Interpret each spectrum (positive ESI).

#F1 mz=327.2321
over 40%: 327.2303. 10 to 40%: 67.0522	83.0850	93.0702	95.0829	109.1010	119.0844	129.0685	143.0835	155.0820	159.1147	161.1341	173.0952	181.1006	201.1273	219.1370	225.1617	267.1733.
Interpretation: Ion formula probably C22H31O2+.

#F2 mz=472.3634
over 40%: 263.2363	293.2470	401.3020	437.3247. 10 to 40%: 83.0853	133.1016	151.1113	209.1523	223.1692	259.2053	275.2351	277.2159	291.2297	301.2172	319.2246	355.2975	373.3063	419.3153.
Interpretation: Mass differences fit H2O + NH3 to 437.3247. Low-mass fragments fit 151.1113 C10H15O+, 83.0853 C6H11+.

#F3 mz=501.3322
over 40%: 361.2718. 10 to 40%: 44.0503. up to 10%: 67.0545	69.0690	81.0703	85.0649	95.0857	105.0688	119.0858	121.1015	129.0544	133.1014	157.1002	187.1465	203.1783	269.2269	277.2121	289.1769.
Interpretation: Low-mass fragments fit 133.1014 C10H13+, 129.0544 C6H9O3+, 119.0858 C9H11+, 95.0857 C7H11+, 85.0649 C5H9O+, 67.0545 C5H7+.

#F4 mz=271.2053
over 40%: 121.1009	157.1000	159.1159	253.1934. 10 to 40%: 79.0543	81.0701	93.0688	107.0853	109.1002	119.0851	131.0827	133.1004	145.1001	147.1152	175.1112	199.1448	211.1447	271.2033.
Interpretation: Mass differences fit H2O to 253.1934. Low-mass fragments fit 121.1009 C9H13+, 119.0851 C9H11+, 107.0853 C8H11+, 81.0701 C6H9+, 79.0543 C6H7+.

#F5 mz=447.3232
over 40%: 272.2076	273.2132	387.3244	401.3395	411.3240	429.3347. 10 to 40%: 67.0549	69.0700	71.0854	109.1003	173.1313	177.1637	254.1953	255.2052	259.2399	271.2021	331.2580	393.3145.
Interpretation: Low-mass fragments fit 71.0854 C5H11+, 69.0700 C5H9+.

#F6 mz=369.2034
over 40%: 57.0706 [C4H9+]	81.0704 [C6H9+]	95.0862 [C7H11+]	147.1167 [C11H15+]	215.1758. 10 to 40%: 67.0551	71.0828	90.9762	125.0606	131.0499 [C9H7O+]	135.1175 [C10H15+]	159.1169 [C12H15+]	189.1632 [C14H21+]	233.2252 [C17H29+]	259.2366	285.2498	337.1281	351.1856.
Interpretation: Ion formula probably C21H30NaO4+. Estimated probability 0.84.

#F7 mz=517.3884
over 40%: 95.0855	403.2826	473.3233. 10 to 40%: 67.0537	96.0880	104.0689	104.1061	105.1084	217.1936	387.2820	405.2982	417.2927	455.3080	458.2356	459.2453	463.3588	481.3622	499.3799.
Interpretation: The ion is C32H53O5+.

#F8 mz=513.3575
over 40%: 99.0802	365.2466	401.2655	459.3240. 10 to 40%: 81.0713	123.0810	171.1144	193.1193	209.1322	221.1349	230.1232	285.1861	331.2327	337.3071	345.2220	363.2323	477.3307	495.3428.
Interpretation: Likely formula C32H48O5 ([M+H]+, ion C32H49O5+).

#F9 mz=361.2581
over 40%: 67.0544 [C5H7+]	91.0545 [C7H7+]	95.0853 [C7H11+]	109.1012 [C8H13+]	119.0847 [C9H11+]	137.0951 [C9H13O+]. 10 to 40%: 43.0543 [C3H7+]	55.0546 [C4H7+]	57.0344	69.0702 [C5H9+]	81.0707 [C6H9+]	107.0841	129.0529	135.1160 [C10H15+]	147.1153	193.1219 [C12H17O2+]	207.1341	235.1697.
Interpretation: Ion formula probably C19H37O6+. Estimated probability 0.53.

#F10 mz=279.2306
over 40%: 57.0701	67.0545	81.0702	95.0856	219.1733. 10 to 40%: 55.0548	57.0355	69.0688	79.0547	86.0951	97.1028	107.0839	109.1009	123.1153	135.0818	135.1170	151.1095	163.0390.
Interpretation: Low-mass fragments fit 135.1170 C10H15+, 109.1009 C8H13+, 95.0856 C7H11+, 81.0702 C6H9+, 67.0545 C5H7+, 57.0701 C4H9+.

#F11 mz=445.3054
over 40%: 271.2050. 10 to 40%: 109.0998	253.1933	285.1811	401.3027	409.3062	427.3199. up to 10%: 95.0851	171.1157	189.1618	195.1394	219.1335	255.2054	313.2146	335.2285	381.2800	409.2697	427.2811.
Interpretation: Low-mass fragments fit 95.0851 C7H11+.

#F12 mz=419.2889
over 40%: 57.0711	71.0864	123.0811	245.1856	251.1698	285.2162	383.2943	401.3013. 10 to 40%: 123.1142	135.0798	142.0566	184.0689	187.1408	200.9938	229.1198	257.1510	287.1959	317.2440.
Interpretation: Low-mass fragments fit 135.0798 C9H11O+.

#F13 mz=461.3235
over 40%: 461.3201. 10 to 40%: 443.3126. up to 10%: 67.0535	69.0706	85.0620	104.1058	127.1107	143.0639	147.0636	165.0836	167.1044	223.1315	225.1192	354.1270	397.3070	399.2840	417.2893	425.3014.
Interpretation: Mass differences fit H2O to 443.3126, 2 H2O to 425.3014, CH2O2 + H2O to 397.3070.

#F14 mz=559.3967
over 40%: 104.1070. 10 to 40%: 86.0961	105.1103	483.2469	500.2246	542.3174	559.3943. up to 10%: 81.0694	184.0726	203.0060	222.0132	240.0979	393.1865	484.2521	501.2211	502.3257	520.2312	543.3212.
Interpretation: Low-mass fragments fit 104.1070 C5H14NO+, 86.0961 C5H12N+. Possible markers: 104.1070 (choline).

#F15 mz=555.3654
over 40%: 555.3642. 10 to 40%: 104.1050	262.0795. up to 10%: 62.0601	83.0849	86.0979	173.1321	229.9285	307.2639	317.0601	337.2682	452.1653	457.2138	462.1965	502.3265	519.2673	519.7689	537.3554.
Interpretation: Low-mass fragments fit 173.1321 C13H17+, 62.0601 C2H8NO+.

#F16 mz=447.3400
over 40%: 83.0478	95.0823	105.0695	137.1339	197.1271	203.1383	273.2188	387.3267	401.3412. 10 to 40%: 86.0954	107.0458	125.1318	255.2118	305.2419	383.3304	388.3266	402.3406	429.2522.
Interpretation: Low-mass fragments fit 105.0695 C8H9+.

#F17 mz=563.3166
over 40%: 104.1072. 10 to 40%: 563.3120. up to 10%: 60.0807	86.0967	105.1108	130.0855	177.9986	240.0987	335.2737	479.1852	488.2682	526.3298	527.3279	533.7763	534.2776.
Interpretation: Low-mass fragments fit 104.1072 C5H14NO+, 86.0967 C5H12N+. Possible markers: 104.1072 (choline).

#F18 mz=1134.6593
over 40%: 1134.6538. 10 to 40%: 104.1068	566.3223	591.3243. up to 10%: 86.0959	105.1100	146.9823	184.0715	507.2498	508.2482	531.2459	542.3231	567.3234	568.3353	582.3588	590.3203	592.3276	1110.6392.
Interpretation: Low-mass fragments fit 104.1068 C5H14NO+, 86.0959 C5H12N+. Possible markers: 104.1068 (choline).

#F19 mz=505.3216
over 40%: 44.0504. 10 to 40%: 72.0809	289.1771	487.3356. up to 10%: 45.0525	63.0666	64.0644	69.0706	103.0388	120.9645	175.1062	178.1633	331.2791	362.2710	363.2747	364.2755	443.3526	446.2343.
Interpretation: Low-mass fragments fit 103.0388 C4H7O3+, 72.0809 C4H10N+.

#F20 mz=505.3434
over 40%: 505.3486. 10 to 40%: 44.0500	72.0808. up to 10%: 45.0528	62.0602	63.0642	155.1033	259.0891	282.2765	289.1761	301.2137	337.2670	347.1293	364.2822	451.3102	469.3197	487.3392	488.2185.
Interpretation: Mass differences fit 3 H2O to 451.3102. Low-mass fragments fit 72.0808 C4H10N+, 62.0602 C2H8NO+.

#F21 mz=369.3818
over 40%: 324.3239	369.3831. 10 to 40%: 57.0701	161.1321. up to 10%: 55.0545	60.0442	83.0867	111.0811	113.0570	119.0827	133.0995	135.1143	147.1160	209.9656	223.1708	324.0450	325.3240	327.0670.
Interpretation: Mass differences fit C2H7N to 324.3239. Low-mass fragments fit 161.1321 C12H17+, 57.0701 C4H9+, 55.0545 C4H7+.

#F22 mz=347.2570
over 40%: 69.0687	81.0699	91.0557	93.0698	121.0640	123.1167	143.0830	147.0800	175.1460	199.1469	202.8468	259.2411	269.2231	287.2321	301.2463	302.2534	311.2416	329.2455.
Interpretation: Mass differences fit H2O to 329.2455. Low-mass fragments fit 147.0800 C10H11O+, 123.1167 C9H15+, 93.0698 C7H9+, 81.0699 C6H9+.

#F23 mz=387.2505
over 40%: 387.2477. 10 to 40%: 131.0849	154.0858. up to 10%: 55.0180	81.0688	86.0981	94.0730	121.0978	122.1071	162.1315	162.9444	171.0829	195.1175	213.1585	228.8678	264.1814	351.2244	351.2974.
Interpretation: Low-mass fragments fit 154.0858 C8H12NO2+, 131.0849 C10H11+, 55.0180 C3H3O+.

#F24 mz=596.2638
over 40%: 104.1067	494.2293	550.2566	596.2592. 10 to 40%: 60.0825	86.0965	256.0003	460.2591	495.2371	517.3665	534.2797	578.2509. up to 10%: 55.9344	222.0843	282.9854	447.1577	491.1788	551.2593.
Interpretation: Mass differences fit CH2O2 to 550.2566. Low-mass fragments fit 104.1067 C5H14NO+, 86.0965 C5H12N+. Possible markers: 104.1067 (choline), 86.0965 (leucine or isoleucine immonium). Tentative formulas, best first: C28H42N3O9S+ (78% of fragment height).

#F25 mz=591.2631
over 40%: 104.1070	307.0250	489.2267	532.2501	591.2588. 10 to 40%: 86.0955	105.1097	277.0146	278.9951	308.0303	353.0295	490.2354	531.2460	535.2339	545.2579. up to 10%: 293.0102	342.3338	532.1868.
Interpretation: Mass differences fit CH2O2 to 545.2579. Low-mass fragments fit 104.1070 C5H14NO+. Possible markers: 104.1070 (choline).

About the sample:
Source: Homo sapiens
Instrument: 6545 Q-TOF LC/MS
Project: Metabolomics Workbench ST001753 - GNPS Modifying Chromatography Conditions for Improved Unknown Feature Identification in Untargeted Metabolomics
